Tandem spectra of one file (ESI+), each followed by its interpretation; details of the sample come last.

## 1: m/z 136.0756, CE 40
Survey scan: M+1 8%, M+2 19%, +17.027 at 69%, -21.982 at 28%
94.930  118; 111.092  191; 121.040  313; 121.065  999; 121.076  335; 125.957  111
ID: Best ion formula, uncertain: C8H10NO+. Much of the strong signal is not assigned to this ion. Elutes at 1353 s.

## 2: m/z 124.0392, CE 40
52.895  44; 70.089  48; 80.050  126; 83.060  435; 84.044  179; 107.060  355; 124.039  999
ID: Best ion formula, uncertain: C6H6NO2+. The spectrum may be mixed. Elutes at 1357 s.

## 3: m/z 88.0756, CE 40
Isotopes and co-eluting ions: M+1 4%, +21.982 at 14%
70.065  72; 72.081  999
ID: The ion is C4H10NO+. May be an in-source fragment. Elutes at 1369 s.

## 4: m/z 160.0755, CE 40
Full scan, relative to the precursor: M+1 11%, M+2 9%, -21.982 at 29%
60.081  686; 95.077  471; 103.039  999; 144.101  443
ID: Best ion formula, uncertain: C10H10NO+. Much of the strong signal is not assigned to this ion. Elutes at 1364 s.

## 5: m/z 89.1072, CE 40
72.044  54; 72.081  999 C4H10N+ (NH3 lost)
ID: [M+H]+ of C4H12N2; best candidate, uncertain: Putrescine, NCCCCN. Class: Organonitrogen compounds. Estimated probability 0.67. The spectrum may be mixed. Elutes at 1362 s.
Structure candidates for C4H12N2 [M+H]+, most likely first: Putrescine, NCCCCN, p=67%; none of these, p=33%

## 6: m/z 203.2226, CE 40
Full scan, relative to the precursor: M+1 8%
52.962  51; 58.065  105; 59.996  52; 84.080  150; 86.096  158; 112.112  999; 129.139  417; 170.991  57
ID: [M+H]+ of C10H26N4, probably Spermine, NCCCNCCCCNCCCN. Much of the strong signal is not assigned to this ion. Elutes at 1362 s.

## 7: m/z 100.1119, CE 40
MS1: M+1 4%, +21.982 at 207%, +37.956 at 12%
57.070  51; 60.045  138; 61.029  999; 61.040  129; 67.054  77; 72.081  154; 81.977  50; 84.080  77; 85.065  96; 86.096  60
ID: Best ion formula, uncertain: C6H14N+. Much of the strong signal is not assigned to this ion. Elutes at 1357 s.

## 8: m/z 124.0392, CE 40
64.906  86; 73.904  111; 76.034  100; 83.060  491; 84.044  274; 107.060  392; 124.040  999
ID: Best ion formula, uncertain: C6H6NO2+. The spectrum may be mixed. Elutes at 1369 s.

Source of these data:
Organism: Mus musculus
Instrument: Thermo Q Exactive Orbitrap
Extract: 80% methanol
Material: T cells
Sample metadata: chromatography: HILIC; XBridge Amide (100 x 4.6mm,3.5um)
